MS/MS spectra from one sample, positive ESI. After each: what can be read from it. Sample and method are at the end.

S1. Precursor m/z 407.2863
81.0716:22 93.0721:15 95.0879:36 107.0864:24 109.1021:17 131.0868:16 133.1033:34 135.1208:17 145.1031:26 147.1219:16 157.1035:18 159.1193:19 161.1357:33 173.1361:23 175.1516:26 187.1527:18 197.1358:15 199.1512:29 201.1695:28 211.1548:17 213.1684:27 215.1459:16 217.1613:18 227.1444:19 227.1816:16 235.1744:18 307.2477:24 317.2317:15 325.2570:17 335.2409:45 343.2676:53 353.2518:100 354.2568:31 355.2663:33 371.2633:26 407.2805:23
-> Precursor loses 2 H2O to 371.2633, 3 H2O to 353.2518, CH2O2 + H2O to 343.2676. The ion is C24H39O5+. A better scan would help confirm this. (p = 0.95). Retention time: 5.4 min.
Structure candidates for C24H38O5 [M+H]+, most likely first: 3-alpha-7-beta-12-keto, CC(CCC(=O)O)C1CCC2C3C(O)CC4CC(O)CCC4(C)C3CC(=O)C12C: 0.06 | 2beta,3beta-Dihydroxy-6-oxo-5alpha-cholan-24-oic Acid, CC(CCC(=O)O)C1CCC2C3CC(=O)C4CC(O)C(O)CC4(C)C3CCC12C: 0.04 | 7-Ketodeoxycholic acid, CC(CCC(=O)O)C1CCC2C3C(=O)CC4CC(O)CCC4(C)C3CC(O)C12C: 0.04 | none of these: 0.86

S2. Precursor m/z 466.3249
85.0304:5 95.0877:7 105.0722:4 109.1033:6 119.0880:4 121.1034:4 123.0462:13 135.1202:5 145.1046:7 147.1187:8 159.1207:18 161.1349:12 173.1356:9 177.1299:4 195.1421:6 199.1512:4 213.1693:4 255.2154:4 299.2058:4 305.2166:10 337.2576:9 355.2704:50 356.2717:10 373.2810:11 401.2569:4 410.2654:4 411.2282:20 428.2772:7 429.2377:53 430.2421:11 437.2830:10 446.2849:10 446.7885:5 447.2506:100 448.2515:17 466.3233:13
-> Fragments with one fitting formula: 109.1033 C8H13+, 95.0877 C7H11+. No confident formula. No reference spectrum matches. Retention time: 5.1 min.

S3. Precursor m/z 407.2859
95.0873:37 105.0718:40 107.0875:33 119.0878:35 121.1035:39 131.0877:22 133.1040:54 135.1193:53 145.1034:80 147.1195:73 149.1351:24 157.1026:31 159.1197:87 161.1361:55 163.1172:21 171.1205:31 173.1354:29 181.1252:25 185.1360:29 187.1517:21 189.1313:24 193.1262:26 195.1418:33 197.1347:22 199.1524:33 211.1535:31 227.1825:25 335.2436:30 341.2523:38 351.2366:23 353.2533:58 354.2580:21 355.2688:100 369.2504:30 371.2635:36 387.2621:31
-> Precursor loses 2 H2O to 371.2635, 3 H2O to 353.2533. Fragments: 353.2533 C24H33O2+, 341.2523 C23H33O2+, 145.1034 C11H13+, 135.1193 C10H15+, 121.1035 C9H13+, 105.0718 C8H9+. The ion is C24H39O5+. Some main peaks are unassigned, so the spectrum may be mixed. Retention time: 5.2 min.

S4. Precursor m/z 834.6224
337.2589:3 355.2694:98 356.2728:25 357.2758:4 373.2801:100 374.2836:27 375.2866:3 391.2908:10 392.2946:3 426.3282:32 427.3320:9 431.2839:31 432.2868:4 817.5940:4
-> Tentatively cholic acid, CC(CCC(=O)O)C1CCC2C3C(O)CC4CC(O)CCC4(C)C3CC(O)C12C or a related isomer (C24H40O5, [2M+NH4]+). This ion alone may not settle the call. (p = 0.55). Retention time: 5.3 min.

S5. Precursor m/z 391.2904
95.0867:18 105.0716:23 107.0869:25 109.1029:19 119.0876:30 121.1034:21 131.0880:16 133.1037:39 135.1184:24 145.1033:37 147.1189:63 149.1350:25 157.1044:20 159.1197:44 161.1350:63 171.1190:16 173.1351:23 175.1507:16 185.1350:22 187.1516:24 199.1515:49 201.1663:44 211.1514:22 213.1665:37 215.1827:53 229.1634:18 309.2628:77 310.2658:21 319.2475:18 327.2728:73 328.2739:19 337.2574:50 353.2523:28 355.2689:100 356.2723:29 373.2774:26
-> Precursor loses H2O to 373.2774, 2 H2O to 355.2689, 3 H2O to 337.2574, CH2O2 + H2O to 327.2728. C24H39O4+; most likely C24H38O4 as [M+H]+. No structure assigned. A better scan would help confirm this. (p = 0.83). Retention time: 5.6 min.
Structure candidates for C24H38O4 [M+H]+, most likely first: Apocholic acid, CC(CCC(=O)O)C1CCC2=C3CCC4CC(O)CCC4(C)C3CC(O)C21C: 0.30 | CC(CCC(=O)O)C1CCC2C3CCC4CCCCC4(C)C3C(=O)C(O)C12C: 0.06 | 3beta-Hydroxy-11-oxo-5beta-cholan-24-oic Acid, CC(CCC(=O)O)C1CCC2C3CCC4CC(O)CCC4(C)C3C(=O)CC12C: 0.05 | 3a,7k-chenodeoxy-cholic-acid, CC(CCC(=O)O)C1CCC2C3C(=O)CC4CC(O)CCC4(C)C3CCC12C: 0.03 | none of these: 0.56

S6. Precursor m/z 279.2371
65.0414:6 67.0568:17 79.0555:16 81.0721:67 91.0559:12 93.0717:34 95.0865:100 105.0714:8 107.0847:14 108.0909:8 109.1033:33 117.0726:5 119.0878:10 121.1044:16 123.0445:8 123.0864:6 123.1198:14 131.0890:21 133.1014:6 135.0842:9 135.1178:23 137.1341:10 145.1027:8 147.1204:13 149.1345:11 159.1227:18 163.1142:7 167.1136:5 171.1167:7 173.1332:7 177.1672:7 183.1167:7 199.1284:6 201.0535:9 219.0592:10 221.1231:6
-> Peaks explained: 109.1033 C8H13+, 95.0865 C7H11+, 93.0717 C7H9+, 81.0721 C6H9+. Probably FA 18:3, C18H30O2, as [M+H]+. (p = 0.79). Retention time: 5.2 min.

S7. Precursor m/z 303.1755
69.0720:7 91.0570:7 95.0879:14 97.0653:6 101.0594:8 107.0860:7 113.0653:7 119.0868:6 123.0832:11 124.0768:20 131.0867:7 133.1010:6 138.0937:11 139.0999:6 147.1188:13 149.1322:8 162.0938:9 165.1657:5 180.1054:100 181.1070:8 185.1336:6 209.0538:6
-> Tentative composition C17H23N2O3+. A better scan would help confirm this. Some main peaks are unassigned, so the spectrum may be mixed. Retention time: 5.5 min.

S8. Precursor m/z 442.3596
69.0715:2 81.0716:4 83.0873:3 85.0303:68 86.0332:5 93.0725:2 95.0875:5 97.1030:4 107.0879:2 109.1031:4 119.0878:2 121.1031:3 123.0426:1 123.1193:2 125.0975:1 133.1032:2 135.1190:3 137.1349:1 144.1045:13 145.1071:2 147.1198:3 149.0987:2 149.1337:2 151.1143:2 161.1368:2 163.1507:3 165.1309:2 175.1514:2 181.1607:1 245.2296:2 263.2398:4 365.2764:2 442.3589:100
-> Peaks explained: 144.1045 C7H14NO2+, 85.0303 C4H5O2+. Probably CAR 18:1;O, C25H47NO5, as [M+H]+. (p = 0.74). Retention time: 5.7 min.

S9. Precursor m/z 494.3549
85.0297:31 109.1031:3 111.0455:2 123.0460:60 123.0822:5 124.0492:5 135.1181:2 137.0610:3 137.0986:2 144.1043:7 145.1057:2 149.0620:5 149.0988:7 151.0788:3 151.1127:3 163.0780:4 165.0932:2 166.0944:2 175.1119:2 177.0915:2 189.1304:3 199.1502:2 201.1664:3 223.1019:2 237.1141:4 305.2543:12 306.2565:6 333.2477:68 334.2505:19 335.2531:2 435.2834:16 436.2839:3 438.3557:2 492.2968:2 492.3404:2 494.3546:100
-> Precursor loses C3H9N to 435.2834. Tentative composition C28H48NO6+. A better scan would help confirm this. (p = 0.71). Retention time: 5.6 min.

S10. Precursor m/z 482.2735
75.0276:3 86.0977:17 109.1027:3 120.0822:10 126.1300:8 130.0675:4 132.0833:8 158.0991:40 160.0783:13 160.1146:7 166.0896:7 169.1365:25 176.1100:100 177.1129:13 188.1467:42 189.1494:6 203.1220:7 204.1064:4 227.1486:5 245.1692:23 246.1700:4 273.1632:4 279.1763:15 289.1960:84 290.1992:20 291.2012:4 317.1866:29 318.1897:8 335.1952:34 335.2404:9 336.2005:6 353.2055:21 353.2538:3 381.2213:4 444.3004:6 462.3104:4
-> Fragments with one fitting formula: 126.1300 C8H16N+, 86.0977 C5H12N+. Possible markers: 86.0977 (leucine or isoleucine immonium). No confident formula. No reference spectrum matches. Retention time: 5.2 min.

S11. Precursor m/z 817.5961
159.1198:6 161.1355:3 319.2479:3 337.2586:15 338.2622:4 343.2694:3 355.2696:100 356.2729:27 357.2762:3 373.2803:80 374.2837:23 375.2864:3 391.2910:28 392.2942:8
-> Tentative composition C48H81O10+. A better scan would help confirm this. Some main peaks are unassigned, so the spectrum may be mixed. Retention time: 5.1 min.

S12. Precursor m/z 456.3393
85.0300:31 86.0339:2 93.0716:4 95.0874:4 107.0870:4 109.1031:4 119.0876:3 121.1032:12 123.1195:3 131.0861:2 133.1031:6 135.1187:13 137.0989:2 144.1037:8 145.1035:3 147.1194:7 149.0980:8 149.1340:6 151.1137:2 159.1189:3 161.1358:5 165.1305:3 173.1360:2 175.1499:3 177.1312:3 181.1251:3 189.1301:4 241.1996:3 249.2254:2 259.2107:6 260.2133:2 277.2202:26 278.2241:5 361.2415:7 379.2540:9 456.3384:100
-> Tentatively the lipid CAR 18:2;O2 (C25H45NO6, [M+H]+). A better scan would help confirm this. (p = 0.56). Retention time: 5.5 min.

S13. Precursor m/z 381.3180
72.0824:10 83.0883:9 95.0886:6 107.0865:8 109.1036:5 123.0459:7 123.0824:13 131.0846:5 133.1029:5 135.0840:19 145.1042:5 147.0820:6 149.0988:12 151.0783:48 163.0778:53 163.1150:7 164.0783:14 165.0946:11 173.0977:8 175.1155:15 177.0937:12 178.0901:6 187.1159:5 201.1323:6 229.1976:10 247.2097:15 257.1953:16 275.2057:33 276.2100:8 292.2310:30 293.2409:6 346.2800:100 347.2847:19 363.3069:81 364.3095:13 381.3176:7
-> Precursor loses H2O to 363.3069, H2O + NH3 to 346.2800. Assigned ions: 292.2310 C18H30NO2+, 247.2097 C17H27O+, 177.0937 C11H13O2+, 163.0778 C10H11O2+, 123.0824 C8H11O+, 72.0824 C4H10N+. Tentative composition C22H41N2O3+. Retention time: 5.2 min.

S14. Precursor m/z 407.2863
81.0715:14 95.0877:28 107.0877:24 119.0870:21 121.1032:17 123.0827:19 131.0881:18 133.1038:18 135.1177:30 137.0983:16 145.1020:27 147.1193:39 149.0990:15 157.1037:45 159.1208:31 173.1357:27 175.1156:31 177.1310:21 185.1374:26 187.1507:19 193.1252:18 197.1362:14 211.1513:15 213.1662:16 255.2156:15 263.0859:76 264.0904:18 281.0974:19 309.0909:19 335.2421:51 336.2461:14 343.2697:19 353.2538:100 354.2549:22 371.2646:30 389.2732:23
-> Precursor loses H2O to 389.2732, 2 H2O to 371.2646, 3 H2O to 353.2538, CH2O2 + H2O to 343.2697. Fragments with one fitting formula: 123.0827 C8H11O+, 107.0877 C8H11+, 95.0877 C7H11+. No confident formula. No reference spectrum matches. Retention time: 5.3 min.

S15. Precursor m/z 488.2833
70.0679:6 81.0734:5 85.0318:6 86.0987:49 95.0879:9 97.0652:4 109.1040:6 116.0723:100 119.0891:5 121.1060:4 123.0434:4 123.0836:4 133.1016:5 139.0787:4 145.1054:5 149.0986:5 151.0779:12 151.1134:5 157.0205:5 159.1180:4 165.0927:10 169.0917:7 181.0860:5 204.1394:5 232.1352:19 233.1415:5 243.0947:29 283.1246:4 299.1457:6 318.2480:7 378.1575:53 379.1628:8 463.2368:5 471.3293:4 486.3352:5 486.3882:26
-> C26H38N3O6+; most likely C26H37N3O6 as [M+H]+. No structure assigned. Class: Carboxylic acids and derivatives. A better scan would help confirm this. (p = 0.71). Retention time: 5.6 min.

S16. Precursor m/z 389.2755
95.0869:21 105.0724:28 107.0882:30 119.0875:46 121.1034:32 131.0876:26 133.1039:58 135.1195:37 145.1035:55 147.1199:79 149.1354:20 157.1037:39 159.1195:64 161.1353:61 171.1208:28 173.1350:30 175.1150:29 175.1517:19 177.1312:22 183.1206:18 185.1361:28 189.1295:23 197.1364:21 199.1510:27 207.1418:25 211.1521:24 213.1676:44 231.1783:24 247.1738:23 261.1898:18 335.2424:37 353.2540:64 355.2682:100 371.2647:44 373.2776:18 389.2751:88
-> Precursor loses H2O to 371.2647, 2 H2O to 353.2540, 3 H2O to 335.2424. Fragments with one fitting formula: 121.1034 C9H13+, 95.0869 C7H11+. No confident formula. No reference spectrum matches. Retention time: 5.3 min.

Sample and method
Source: Mus musculus
Instrument: maXis
Preparation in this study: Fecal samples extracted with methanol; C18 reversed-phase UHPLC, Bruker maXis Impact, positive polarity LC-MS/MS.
This injection: method: C18 RP-UHPLC, positive mode, maXis Impact; material: feces; extract: methanol
Study: SEED Mouse Fecal
Tags: mouse, fecal, SEED
MassIVE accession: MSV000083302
